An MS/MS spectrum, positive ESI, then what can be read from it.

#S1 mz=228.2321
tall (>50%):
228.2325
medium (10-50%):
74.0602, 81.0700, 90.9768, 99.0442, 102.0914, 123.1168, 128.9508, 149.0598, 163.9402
Ion formula probably C14H30NO+. It comes off at 107 s.

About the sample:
Instrument: Q Exactive
Sample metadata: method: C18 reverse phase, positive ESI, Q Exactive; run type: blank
Keywords: SEED, untargeted metabolomics, fecal
